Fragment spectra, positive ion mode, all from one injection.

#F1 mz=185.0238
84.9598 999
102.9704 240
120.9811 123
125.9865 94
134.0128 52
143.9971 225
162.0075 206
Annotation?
Likely calcium adduct ion: CaC5H9N2O3+. RT 0.5 min.

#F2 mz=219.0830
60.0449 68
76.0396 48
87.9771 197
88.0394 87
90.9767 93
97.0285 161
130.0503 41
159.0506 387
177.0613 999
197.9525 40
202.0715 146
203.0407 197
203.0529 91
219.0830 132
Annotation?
Unassigned. RT 0.6 min.

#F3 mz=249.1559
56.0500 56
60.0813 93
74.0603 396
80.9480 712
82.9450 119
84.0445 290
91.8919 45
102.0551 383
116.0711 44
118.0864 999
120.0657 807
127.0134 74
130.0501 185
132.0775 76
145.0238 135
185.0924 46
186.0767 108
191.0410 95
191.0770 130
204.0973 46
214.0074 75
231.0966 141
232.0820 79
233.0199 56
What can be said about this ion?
By mass alone: 130.0501 C5H8NO3+, 120.0657 C4H10NO3+, 118.0864 C5H12NO2+, 102.0551 C4H8NO2+, 84.0445 C4H6NO+, 74.0603 C3H8NO+, 60.0813 C3H10N+, 56.0500 C3H6N+. Commonly read as 84.0445 (glutamate or glutamine fragment), though other structures fit. RT 0.7 min.

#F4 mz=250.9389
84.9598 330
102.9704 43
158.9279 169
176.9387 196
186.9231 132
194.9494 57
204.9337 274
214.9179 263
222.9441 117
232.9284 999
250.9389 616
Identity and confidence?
Reads as inorganic or metal-containing ion. RT 0.5 min.

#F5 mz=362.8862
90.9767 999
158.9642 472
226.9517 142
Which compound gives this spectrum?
Reads as inorganic or metal-containing ion. A better scan would help confirm this. RT 0.6 min.

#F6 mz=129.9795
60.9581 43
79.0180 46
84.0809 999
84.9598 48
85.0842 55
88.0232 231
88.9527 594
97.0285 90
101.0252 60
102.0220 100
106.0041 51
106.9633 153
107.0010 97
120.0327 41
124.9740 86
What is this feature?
Likely nickel adduct ion: NiC3H6NO+. RT 0.6 min.

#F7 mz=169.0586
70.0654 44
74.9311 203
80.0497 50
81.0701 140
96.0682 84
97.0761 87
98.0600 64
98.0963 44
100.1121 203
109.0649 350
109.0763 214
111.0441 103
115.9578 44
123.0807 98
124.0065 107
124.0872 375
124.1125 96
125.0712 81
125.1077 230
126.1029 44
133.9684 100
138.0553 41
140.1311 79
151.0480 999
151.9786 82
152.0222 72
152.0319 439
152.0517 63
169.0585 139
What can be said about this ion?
C5H10N2NaO3+; most likely C5H10N2O3 as [M+Na]+. No structure assigned. Some main peaks are unassigned, so the spectrum may be mixed. RT 0.6 min.

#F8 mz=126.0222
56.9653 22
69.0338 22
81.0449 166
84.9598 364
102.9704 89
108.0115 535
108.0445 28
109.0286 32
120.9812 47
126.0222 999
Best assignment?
Likely Taurine, NCCS(=O)(=O)O (C2H7NO3S, [M+H]+). RT 0.6 min.

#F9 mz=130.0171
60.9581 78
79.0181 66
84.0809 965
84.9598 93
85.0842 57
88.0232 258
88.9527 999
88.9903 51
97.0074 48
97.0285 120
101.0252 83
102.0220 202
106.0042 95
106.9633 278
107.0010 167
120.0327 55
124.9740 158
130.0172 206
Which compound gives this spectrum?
Neutral losses: CO to 102.0220. RT 0.6 min.

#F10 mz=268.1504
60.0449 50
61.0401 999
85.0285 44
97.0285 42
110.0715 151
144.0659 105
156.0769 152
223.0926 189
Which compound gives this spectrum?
Neutral losses: C2H7N to 223.0926. By mass alone: 144.0659 C6H10NO3+. Candidate ion formulas, none certain: C9H22N3O6+, score 0.42. RT 0.7 min.

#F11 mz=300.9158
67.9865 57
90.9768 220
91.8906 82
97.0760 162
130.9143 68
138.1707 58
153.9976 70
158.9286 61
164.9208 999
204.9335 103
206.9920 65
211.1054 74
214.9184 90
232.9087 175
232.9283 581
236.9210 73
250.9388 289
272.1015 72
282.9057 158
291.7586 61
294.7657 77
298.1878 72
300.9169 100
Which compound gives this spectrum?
Reads as inorganic or metal-containing ion. RT 0.6 min.

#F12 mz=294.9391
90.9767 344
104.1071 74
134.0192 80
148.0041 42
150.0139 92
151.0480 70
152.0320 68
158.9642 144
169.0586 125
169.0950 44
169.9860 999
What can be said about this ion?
Reads as inorganic or metal-containing ion. A better scan would help confirm this. RT 0.6 min.

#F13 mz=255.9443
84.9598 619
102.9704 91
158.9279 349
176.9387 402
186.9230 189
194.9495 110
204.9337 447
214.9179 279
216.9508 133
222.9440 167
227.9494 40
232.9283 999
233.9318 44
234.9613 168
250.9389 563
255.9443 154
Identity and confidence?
Reads as inorganic or metal-containing ion. RT 0.5 min.

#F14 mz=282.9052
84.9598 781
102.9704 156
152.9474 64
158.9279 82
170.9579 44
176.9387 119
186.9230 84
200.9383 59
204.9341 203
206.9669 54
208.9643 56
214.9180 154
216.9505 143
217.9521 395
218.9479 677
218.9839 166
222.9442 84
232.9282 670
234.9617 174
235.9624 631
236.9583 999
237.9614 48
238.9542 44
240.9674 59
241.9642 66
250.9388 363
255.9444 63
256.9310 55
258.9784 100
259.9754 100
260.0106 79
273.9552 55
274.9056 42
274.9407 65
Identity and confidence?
Reads as inorganic or metal-containing ion. RT 0.6 min.

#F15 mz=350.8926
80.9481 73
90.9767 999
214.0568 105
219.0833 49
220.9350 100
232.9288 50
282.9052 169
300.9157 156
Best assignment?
Reads as inorganic or metal-containing ion. RT 0.6 min.

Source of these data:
Source: Rattus norvegicus
Mass spectrometer: Q Exactive
Sex: female
Time: baseline
Data set: Nicotine Feeding Response Metabolomics
